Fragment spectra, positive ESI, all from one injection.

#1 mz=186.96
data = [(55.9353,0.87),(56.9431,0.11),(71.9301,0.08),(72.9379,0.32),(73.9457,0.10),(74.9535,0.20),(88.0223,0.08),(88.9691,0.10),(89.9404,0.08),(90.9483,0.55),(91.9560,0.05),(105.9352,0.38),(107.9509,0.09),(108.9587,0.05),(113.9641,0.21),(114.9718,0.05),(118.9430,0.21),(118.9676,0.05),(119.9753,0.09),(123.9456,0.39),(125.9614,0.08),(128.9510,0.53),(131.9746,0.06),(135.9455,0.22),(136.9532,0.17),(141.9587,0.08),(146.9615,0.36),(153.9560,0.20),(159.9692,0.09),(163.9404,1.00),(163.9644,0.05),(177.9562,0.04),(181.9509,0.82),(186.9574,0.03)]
Reads as inorganic or metal-containing ion. Observed at 514 s.

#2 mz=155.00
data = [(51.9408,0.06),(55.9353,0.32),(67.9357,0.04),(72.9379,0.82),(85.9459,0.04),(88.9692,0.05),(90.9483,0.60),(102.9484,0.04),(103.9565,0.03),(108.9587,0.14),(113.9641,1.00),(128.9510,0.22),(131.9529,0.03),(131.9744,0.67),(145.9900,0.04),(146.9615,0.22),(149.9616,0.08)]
Reads as inorganic or metal-containing ion. Observed at 515 s.

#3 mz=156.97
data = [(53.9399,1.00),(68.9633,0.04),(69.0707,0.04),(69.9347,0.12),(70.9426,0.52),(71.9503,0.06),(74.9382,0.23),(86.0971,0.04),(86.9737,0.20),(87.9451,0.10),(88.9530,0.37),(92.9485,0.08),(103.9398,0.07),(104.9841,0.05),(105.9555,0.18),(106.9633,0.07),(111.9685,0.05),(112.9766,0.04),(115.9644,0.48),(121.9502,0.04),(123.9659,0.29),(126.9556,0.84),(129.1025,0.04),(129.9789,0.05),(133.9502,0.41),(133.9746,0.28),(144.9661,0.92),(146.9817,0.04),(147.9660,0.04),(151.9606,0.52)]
Reads as inorganic or metal-containing ion. Observed at 516 s.

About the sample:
Mass spectrometer: Q Exactive Plus
Preparation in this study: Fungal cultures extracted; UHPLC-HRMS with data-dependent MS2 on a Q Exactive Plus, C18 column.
Method: UHPLC-HRMS ddMS2 C18 Q Exactive Plus
Run type: medium control
Title: environmental fungi dataset 01
MassIVE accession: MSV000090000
